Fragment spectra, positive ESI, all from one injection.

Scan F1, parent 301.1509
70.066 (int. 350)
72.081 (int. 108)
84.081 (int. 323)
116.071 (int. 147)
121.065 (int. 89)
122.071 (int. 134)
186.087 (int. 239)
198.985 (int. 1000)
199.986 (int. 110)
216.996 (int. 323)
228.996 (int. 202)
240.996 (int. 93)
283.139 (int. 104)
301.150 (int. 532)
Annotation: Ion C12H21N4O5+, likely [M+H]+ of C12H20N4O5; structure open. Retention time: 20 s.

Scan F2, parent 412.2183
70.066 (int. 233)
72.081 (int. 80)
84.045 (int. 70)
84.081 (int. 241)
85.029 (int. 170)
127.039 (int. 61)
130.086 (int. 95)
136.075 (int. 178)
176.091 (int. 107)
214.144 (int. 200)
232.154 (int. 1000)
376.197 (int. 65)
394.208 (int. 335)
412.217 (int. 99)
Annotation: Ion C17H34NO10+, likely [M+H]+ of C17H33NO10; structure open. Retention time: 27 s.
Fragment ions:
- m/z 70.066 C4H8N+
- m/z 72.081 C4H10N+
- m/z 84.045 C4H6NO+
- m/z 84.081 C5H10N+
- m/z 85.029 C4H5O2+
- m/z 127.039 C6H7O3+
- m/z 130.086 C6H12NO2+
- m/z 136.075 C8H10NO+
- m/z 176.091 C7H14NO4+
- m/z 214.144 C11H20NO3+
- m/z 232.154 C11H22NO4+
- m/z 376.197 C17H30NO8+ (2 H2O lost)
- m/z 394.208 C17H32NO9+ (H2O lost)
- m/z 412.217 C17H34NO10+ precursor

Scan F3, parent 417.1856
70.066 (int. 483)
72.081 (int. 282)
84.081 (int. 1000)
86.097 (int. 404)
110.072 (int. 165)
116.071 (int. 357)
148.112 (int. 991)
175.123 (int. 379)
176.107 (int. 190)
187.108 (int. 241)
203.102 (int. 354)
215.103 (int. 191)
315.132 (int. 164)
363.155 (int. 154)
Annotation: Precursor loses 3 H2O to 363.155. Formula candidates: C18H29N2O9+ (score 0.56, explains 93%). Assuming C18H29N2O9+: fragments: 363.155 C18H23N2O6+, 215.103 C9H15N2O4+, 203.102 C8H15N2O4+, 187.108 C8H15N2O3+, 176.107 C11H14NO+, 175.123 C11H15N2+, 148.112 C10H14N+, 116.071 C5H10NO2+, 86.097 C5H12N+, 84.081 C5H10N+, 72.081 C4H10N+, 70.066 C4H8N+. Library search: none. Retention time: 36 s.

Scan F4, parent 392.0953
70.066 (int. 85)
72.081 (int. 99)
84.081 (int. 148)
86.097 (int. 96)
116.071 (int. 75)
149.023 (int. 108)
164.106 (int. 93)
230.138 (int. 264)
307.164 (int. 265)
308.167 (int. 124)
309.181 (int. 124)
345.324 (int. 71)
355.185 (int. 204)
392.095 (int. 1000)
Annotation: Fragments with one fitting formula: 116.071 C5H10NO2+, 86.097 C5H12N+, 84.081 C5H10N+, 72.081 C4H10N+, 70.066 C4H8N+. Commonly read as 86.097 (leucine or isoleucine immonium), 84.081 (lysine or pipecolate immonium), 70.066 (proline immonium), though other structures fit. No formula scored well. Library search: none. Retention time: 53 s.

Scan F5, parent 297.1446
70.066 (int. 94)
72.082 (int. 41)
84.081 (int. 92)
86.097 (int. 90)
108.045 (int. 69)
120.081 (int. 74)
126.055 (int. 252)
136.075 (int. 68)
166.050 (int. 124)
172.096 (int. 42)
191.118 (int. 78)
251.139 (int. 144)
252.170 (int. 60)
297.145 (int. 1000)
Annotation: Tentative composition C14H21N2O5+. This scan alone may not settle the call. Retention time: 84 s.
Fragment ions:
- m/z 70.066 C4H8N+
- m/z 72.082 C4H10N+
- m/z 84.081 C5H10N+
- m/z 86.097 C5H12N+
- m/z 108.045 C6H6NO+
- m/z 120.081 C8H10N+
- m/z 126.055 C6H8NO2+
- m/z 136.075 C8H10NO+
- m/z 166.050 C8H8NO3+
- m/z 191.118 C11H15N2O+
- m/z 251.139 C13H19N2O3+ (CH2O2 lost)
- m/z 297.145 C14H21N2O5+ precursor

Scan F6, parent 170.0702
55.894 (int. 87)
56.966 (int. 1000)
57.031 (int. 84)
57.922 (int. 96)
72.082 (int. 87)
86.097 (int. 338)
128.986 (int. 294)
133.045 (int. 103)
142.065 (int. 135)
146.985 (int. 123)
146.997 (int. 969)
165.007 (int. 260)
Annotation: Fragments with one fitting formula: 142.065 C10H8N+. No formula scored well. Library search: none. Retention time: 117 s.

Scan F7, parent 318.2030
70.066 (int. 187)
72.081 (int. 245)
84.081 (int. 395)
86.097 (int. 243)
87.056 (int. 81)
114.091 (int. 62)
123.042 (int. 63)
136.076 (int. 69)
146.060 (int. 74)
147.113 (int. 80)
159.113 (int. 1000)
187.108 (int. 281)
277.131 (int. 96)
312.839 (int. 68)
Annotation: Tentatively Ser-Val-Leu, CC(C)CC(NC(=O)C(NC(=O)C(N)CO)C(C)C)C(=O)O or a related isomer (C14H27N3O5, [M+H]+). Class: Carboxylic acids and derivatives. Retention time: 121 s.
Fragment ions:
- m/z 70.066 C4H8N+
- m/z 72.081 C4H10N+
- m/z 84.081 C5H10N+
- m/z 86.097 C5H12N+
- m/z 87.056 C3H7N2O+
- m/z 114.091 C6H12NO+
- m/z 136.076 C8H10NO+
- m/z 146.060 C9H8NO+
- m/z 147.113 C6H15N2O2+
- m/z 159.113 C7H15N2O2+
- m/z 187.108 C8H15N2O3+
Possible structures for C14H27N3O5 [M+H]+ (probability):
- Ser-Val-Ile, CCC(C)C(NC(=O)C(NC(=O)C(N)CO)C(C)C)C(=O)O, p=0.20
- Ser-Val-Leu, CC(C)CC(NC(=O)C(NC(=O)C(N)CO)C(C)C)C(=O)O, p=0.15
- Ser-Leu-Val, CC(C)CC(NC(=O)C(N)CO)C(=O)NC(C(=O)O)C(C)C, p=0.07
- not listed, p=0.58

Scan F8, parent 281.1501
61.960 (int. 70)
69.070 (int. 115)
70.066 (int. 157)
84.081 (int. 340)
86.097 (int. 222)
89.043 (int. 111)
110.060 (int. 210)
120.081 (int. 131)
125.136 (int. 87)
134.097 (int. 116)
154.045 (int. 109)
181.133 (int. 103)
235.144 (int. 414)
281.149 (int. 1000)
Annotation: Formula candidates: C14H21N2O4+ (score 0.59, explains 76%). The first would be C14H20N2O4 as [M+H]+. Assuming C14H21N2O4+: assigned ions: 235.144 C13H19N2O2+, 181.133 C10H17N2O+, 134.097 C9H12N+, 120.081 C8H10N+, 110.060 C6H8NO+, 86.097 C5H12N+, 84.081 C5H10N+, 70.066 C4H8N+, 69.070 C5H9+. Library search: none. Retention time: 122 s.

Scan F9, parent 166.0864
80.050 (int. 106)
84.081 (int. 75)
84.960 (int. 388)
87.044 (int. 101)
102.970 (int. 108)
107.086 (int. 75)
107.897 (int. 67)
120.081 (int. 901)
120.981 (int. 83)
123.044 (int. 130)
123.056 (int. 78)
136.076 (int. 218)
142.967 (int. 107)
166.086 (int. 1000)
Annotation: Ion C9H12NO2+, likely [M+H]+ of C9H11NO2; structure open. Retention time: 125 s.
Fragment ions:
- m/z 80.050 C5H6N+ (C4H6O2 lost)
- m/z 84.081 C5H10N+ (C4H2O2 lost)
- m/z 87.044 C4H7O2+ (C5H5N lost)
- m/z 107.086 C8H11+ (CHNO2 lost)
- m/z 120.081 C8H10N+ (CH2O2 lost)
- m/z 123.044 C7H7O2+ (C2H5N lost)
- m/z 136.076 C8H10NO+ (CH2O lost)
- m/z 166.086 C9H12NO2+ precursor

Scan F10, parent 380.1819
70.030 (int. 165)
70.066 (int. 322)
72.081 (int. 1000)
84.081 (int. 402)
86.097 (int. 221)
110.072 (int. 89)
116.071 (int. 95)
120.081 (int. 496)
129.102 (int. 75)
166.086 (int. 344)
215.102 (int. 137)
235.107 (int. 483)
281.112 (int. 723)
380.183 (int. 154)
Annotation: Tentatively Val-Asp-Phe, CC(C)C(N)C(=O)NC(CC(=O)O)C(=O)NC(Cc1ccccc1)C(=O)O or a related isomer (C18H25N3O6, [M+H]+). Class: Polypeptides. Retention time: 128 s.
Fragment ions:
- m/z 70.030 C3H4NO+
- m/z 70.066 C4H8N+
- m/z 72.081 C4H10N+
- m/z 84.081 C5H10N+
- m/z 86.097 C5H12N+
- m/z 110.072 C5H8N3+
- m/z 116.071 C5H10NO2+
- m/z 120.081 C8H10N+
- m/z 129.102 C6H13N2O+
- m/z 166.086 C9H12NO2+
- m/z 235.107 C12H15N2O3+
- m/z 380.183 C18H26N3O6+ precursor
Possible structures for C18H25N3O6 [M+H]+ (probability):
- Val-Asp-Phe, CC(C)C(N)C(=O)NC(CC(=O)O)C(=O)NC(Cc1ccccc1)C(=O)O, p=0.55
- not listed, p=0.45

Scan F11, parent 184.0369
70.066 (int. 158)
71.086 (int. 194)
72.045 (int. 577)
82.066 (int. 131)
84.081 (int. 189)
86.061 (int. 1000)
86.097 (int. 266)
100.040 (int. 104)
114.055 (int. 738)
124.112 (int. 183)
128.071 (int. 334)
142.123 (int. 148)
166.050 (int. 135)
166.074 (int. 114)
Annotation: Precursor loses H3PO4 to 86.061. Fragments with one fitting formula: 100.040 C4H6NO2+, 86.061 C4H8NO+, 72.045 C3H6NO+, 70.066 C4H8N+. Commonly read as 70.066 (proline immonium), though other structures fit. No formula scored well. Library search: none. Retention time: 139 s.

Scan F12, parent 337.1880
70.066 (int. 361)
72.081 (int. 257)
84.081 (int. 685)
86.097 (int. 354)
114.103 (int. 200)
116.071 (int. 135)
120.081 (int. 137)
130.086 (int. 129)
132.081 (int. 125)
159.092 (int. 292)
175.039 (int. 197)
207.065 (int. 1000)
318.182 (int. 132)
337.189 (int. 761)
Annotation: [M+H]+ of C16H24N4O4; probably Sinapoylagmatine, COc1cc(C=CC(=O)NCCCCN=C(N)N)cc(OC)c1O or a near isomer. Retention time: 152 s.
Fragment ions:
- m/z 70.066 C4H8N+
- m/z 72.081 C4H10N+
- m/z 84.081 C5H10N+
- m/z 86.097 C5H12N+
- m/z 114.103 C5H12N3+
- m/z 116.071 C5H10NO2+
- m/z 120.081 C8H10N+
- m/z 130.086 C6H12NO2+
- m/z 132.081 C9H10N+
- m/z 159.092 C10H11N2+
- m/z 175.039 C10H7O3+
- m/z 207.065 C11H11O4+
- m/z 337.189 C16H25N4O4+ precursor
Possible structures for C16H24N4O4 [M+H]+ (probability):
- Sinapoylagmatine, COc1cc(C=CC(=O)NCCCCN=C(N)N)cc(OC)c1O, p=0.20
- not listed, p=0.80

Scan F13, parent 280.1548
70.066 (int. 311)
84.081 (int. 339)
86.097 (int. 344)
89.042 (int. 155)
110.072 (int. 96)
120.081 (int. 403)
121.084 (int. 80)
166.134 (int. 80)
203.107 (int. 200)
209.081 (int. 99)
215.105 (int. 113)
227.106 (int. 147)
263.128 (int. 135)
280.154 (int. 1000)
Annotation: Tentative composition C15H22NO4+. Retention time: 156 s.
Fragment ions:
- m/z 70.066 C4H8N+
- m/z 84.081 C5H10N+
- m/z 86.097 C5H12N+
- m/z 120.081 C8H10N+
- m/z 203.107 C13H15O2+ (C2H7NO2 lost)
- m/z 209.081 C11H13O4+ (C4H9N lost)
- m/z 227.106 C15H15O2+ (2 H2O + NH3 lost)
- m/z 263.128 C15H19O4+ (NH3 lost)
- m/z 280.154 C15H22NO4+ precursor

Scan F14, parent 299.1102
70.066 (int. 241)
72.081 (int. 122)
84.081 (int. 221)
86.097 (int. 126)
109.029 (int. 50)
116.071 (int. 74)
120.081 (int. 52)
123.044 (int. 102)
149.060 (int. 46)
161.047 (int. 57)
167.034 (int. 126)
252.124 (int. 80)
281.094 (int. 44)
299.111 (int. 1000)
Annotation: Fragments with one fitting formula: 123.044 C7H7O2+, 120.081 C8H10N+, 116.071 C5H10NO2+, 109.029 C6H5O2+, 86.097 C5H12N+, 84.081 C5H10N+, 72.081 C4H10N+, 70.066 C4H8N+. Commonly read as 120.081 (phenylalanine immonium), 86.097 (leucine or isoleucine immonium), 84.081 (lysine or pipecolate immonium), though other structures fit. No formula scored well. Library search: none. Retention time: 169 s.

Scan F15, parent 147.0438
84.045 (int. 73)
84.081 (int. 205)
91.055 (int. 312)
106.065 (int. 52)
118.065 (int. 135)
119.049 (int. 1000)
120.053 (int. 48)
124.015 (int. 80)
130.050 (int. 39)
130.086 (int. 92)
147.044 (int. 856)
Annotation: Precursor loses CO to 119.049. Fragments with one fitting formula: 91.055 C7H7+, 84.081 C5H10N+, 84.045 C4H6NO+. Commonly read as 91.055 (benzyl or tropylium), 84.081 (lysine or pipecolate immonium), though other structures fit. No formula scored well. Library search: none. Retention time: 180 s.

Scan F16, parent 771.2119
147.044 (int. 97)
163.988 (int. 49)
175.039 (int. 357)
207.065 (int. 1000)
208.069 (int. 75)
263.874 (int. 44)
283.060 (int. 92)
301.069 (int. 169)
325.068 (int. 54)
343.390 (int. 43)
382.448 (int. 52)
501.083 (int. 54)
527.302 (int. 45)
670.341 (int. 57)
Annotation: The ion is C37H39O18+. Class: Flavonoids. This scan alone may not settle the call. Retention time: 187 s.
Fragment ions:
- m/z 147.044 C9H7O2+
- m/z 175.039 C10H7O3+
- m/z 207.065 C11H11O4+
- m/z 283.060 C16H11O5+
- m/z 501.083 C27H17O10+

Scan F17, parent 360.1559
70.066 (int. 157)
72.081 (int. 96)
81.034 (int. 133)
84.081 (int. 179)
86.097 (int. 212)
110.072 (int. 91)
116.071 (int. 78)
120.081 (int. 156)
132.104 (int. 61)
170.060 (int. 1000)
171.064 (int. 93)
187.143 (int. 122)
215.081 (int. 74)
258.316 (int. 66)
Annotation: Fragments with one fitting formula: 120.081 C8H10N+, 116.071 C5H10NO2+, 86.097 C5H12N+, 84.081 C5H10N+, 81.034 C5H5O+, 72.081 C4H10N+, 70.066 C4H8N+. Commonly read as 120.081 (phenylalanine immonium), 86.097 (leucine or isoleucine immonium), 84.081 (lysine or pipecolate immonium), though other structures fit. Formula candidates: C18H22N3O5+ (score 0.08, explains 74%). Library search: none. Retention time: 197 s.

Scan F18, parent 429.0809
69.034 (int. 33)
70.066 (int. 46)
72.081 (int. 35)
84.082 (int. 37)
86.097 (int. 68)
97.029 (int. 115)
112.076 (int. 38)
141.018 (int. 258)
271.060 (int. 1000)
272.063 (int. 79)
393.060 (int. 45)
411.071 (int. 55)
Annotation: Tentative composition C21H17O10+. Retention time: 204 s.
Fragment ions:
- m/z 97.029 C5H5O2+
- m/z 141.018 C6H5O4+
- m/z 271.060 C15H11O5+
- m/z 393.060 C21H13O8+ (2 H2O lost)
- m/z 411.071 C21H15O9+ (H2O lost)
Possible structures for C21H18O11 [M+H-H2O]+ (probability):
- baicalin, O=C(O)C1OC(Oc2cc3oc(-c4ccccc4)cc(=O)c3c(O)c2O)C(O)C(O)C1O, p=0.13
- not listed, p=0.87

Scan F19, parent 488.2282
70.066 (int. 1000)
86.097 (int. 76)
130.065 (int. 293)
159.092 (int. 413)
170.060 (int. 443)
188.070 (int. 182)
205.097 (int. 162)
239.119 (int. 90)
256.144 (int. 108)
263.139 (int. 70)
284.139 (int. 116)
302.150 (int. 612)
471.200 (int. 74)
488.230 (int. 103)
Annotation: [M+H]+ of C27H29N5O4; probably NC(Cc1c[nH]c2ccccc12)C(=O)N1CCCC1C(=O)NC(Cc1c[nH]c2ccccc12)C(=O)O or a near isomer. Retention time: 217 s.
Fragment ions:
- m/z 70.066 C4H8N+
- m/z 86.097 C5H12N+
- m/z 130.065 C9H8N+
- m/z 159.092 C10H11N2+
- m/z 170.060 C11H8NO+
- m/z 188.070 C11H10NO2+
- m/z 205.097 C11H13N2O2+
- m/z 239.119 C15H15N2O+
- m/z 256.144 C15H18N3O+
- m/z 263.139 C14H19N2O3+
- m/z 284.139 C16H18N3O2+
- m/z 302.150 C16H20N3O3+
- m/z 488.230 C27H30N5O4+ precursor
Possible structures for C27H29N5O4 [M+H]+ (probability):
- NC(Cc1c[nH]c2ccccc12)C(=O)N1CCCC1C(=O)NC(Cc1c[nH]c2ccccc12)C(=O)O, p=0.74
- not listed, p=0.26

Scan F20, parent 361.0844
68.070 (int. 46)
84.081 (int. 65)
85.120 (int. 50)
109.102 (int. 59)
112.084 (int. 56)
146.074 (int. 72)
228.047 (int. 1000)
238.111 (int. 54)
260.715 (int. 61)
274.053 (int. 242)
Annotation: Formula candidates: C17H17N2O5S+ (score 0.57, explains 58%). The first would be C17H16N2O5S as [M+H]+. Assuming C17H17N2O5S+: fragments: 274.053 C14H12NO3S+, 228.047 C13H10NOS+, 84.081 C5H10N+. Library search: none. Retention time: 243 s.

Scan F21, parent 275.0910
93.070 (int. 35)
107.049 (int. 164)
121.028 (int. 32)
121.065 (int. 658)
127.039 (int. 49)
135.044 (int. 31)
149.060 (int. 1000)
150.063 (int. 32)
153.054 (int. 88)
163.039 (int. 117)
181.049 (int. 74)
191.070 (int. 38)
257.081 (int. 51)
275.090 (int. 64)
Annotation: Tentatively 5'-Hydroxy-O-desmethylangolensin, CC(C(=O)c1cc(O)c(O)cc1O)c1ccc(O)cc1 or a related isomer (C15H14O5, [M+H]+). Class: Stilbenes. Retention time: 247 s.
Fragment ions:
- m/z 107.049 C7H7O+
- m/z 121.065 C8H9O+
- m/z 127.039 C6H7O3+
- m/z 149.060 C9H9O2+
- m/z 153.054 C8H9O3+
- m/z 163.039 C9H7O3+
- m/z 181.049 C9H9O4+ (C6H6O lost)
- m/z 257.081 C15H13O4+ (H2O lost)
- m/z 275.090 C15H15O5+ precursor
Possible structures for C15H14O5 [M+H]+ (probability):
- 6'-Hydroxy-O-desmethylangolensin, CC(C(=O)c1c(O)cc(O)cc1O)c1ccc(O)cc1, p=0.27
- 3'-Hydroxy-O-desmethylangolensin, CC(C(=O)c1ccc(O)c(O)c1O)c1ccc(O)cc1, p=0.17
- 5'-Hydroxy-O-desmethylangolensin, CC(C(=O)c1cc(O)c(O)cc1O)c1ccc(O)cc1, p=0.14
- 2,5-dihydroxy-4-[1-(4-hydroxyphenyl)ethyl]benzoic acid, CC(c1ccc(O)cc1)c1cc(O)c(C(=O)O)cc1O, p=0.04
- not listed, p=0.38

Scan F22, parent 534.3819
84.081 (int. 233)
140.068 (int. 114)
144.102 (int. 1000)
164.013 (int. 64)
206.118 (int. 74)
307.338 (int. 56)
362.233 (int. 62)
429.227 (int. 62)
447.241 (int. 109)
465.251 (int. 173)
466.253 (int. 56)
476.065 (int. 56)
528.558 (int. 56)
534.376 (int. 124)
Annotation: Fragments with one fitting formula: 144.102 C7H14NO2+, 84.081 C5H10N+. Commonly read as 84.081 (lysine or pipecolate immonium), though other structures fit. Formula candidates: C28H56NO6S+ (score 0.09, explains 33%). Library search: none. Retention time: 270 s.

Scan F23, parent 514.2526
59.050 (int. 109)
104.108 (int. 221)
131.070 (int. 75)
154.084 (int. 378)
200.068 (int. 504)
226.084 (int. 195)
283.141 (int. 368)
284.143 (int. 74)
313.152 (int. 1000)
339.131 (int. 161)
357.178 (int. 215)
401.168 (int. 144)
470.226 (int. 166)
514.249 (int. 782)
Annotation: Fragments with one fitting formula: 131.070 C6H11O3+, 104.108 C5H14NO+, 59.050 C3H7O+. Commonly read as 104.108 (choline), though other structures fit. No formula scored well. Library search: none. Retention time: 282 s.

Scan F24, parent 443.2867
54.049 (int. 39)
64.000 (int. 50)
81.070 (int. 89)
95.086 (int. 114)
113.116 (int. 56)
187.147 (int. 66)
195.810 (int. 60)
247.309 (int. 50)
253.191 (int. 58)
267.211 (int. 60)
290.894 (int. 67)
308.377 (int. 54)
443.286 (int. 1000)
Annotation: Tentative composition C24H40N2NaO4+. This ion alone may not settle the call. Retention time: 315 s.

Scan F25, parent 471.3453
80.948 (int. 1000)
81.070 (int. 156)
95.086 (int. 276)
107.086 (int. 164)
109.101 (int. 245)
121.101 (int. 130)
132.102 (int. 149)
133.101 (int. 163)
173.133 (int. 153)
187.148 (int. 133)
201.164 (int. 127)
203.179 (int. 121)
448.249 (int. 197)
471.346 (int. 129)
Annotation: Ion C30H47O4+, likely [M+H]+ of C30H46O4; structure open. Retention time: 320 s.
Fragment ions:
- m/z 81.070 C6H9+
- m/z 95.086 C7H11+
- m/z 107.086 C8H11+
- m/z 109.101 C8H13+
- m/z 121.101 C9H13+
- m/z 133.101 C10H13+
- m/z 173.133 C13H17+
- m/z 187.148 C14H19+
- m/z 201.164 C15H21+
- m/z 203.179 C15H23+
- m/z 471.346 C30H47O4+ precursor
Possible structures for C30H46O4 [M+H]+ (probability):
- C=C(C)C1CCC2(C(=O)O)CCC3(C)C(CCC4C5(C)CCC(=O)C(C)(C)C5C(O)CC43C)C12, p=0.07
- Lippiolidolic acid, C=C(C)C1OC(=O)CC2(C)CCC3(C)C(CCC4C(C)(CCC(=O)O)C(C(=C)C)CCC43C)C12, p=0.04
- not listed, p=0.89

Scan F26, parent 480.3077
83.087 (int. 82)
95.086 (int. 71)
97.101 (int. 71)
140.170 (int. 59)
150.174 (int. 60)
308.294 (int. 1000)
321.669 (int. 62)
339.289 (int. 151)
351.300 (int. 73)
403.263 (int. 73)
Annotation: Tentatively GP-NAE 18:1, CCCCCCCCC=CCCCCCCCC(=O)NCCOP(=O)(O)OCC(O)CO or a related isomer (C23H46NO7P, [M+H]+). Class: Glycerophospholipids. Retention time: 374 s.
Fragment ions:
- m/z 83.087 C6H11+
- m/z 95.086 C7H11+
- m/z 97.101 C7H13+
- m/z 308.294 C20H38NO+
- m/z 339.289 C21H39O3+
Possible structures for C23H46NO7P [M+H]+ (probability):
- GP-NAE 18:1, CCCCCCCCC=CCCCCCCCC(=O)NCCOP(=O)(O)OCC(O)CO, p=0.56
- CCCCCCCCC=CCCCCCCCC(=O)C(CN)OP(=O)(O)OCC(O)CO, p=0.04
- not listed, p=0.40

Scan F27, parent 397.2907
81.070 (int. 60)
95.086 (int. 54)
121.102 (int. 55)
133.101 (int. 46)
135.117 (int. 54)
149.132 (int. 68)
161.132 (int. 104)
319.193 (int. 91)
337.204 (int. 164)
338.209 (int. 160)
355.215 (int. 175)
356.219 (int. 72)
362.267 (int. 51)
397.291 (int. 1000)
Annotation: Fragments with one fitting formula: 161.132 C12H17+, 149.132 C11H17+, 135.117 C10H15+, 133.101 C10H13+, 121.102 C9H13+, 95.086 C7H11+, 81.070 C6H9+. No formula scored well. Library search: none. Retention time: 392 s.

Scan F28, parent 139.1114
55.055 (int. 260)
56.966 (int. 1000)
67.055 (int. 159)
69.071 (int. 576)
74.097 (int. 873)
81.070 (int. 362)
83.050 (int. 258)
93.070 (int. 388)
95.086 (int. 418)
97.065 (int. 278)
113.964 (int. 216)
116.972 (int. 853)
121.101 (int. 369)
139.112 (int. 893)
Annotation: The ion is C9H15O+. Retention time: 417 s.
Fragment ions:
- m/z 55.055 C4H7+ (C5H8O lost)
- m/z 67.055 C5H7+ (C4H8O lost)
- m/z 69.071 C5H9+ (C4H6O lost)
- m/z 81.070 C6H9+ (C3H6O lost)
- m/z 83.050 C5H7O+ (C4H8 lost)
- m/z 93.070 C7H9+ (C2H6O lost)
- m/z 95.086 C7H11+ (C2H4O lost)
- m/z 97.065 C6H9O+ (C3H6 lost)
- m/z 121.101 C9H13+ (H2O lost)
- m/z 139.112 C9H15O+ precursor
Possible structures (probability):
- Trans,cis-2,6-Nonadienal, CCC=CCCC=CC=O as [M+H]+, p=0.10
- 4-Hydroxynonenal, CCCCCC(O)C=CC=O as [M+H-H2O]+, p=0.05
- 2-prop-2-enylcyclohexan-1-one, C=CCC1CCCCC1=O as [M+H]+, p=0.03
- not listed, p=0.82

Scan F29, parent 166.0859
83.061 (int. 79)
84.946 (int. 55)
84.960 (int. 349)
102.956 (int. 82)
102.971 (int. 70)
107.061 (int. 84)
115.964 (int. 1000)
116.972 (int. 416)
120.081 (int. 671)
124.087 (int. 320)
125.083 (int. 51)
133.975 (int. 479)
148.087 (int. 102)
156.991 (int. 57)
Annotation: Tentative composition C9H12NO2+. The call may need more than this one scan. Some main peaks are unassigned, so the spectrum may be mixed. Retention time: 470 s.

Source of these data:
Organism or sample type: Rattus norvegicus
Instrument: Q Exactive
This injection: extract: methanol-water methanol-water (1:1); latitude and longitude as deposited: 42.06 N, 87.67 W; strain: Sprague Dawley; material: feces; method: C18 reverse phase, positive mode, Q Exactive; time: time point 1; treatment: prebiotic diet (GOS and polydextrose)
Project: ONR Primary - Stool and Plasma
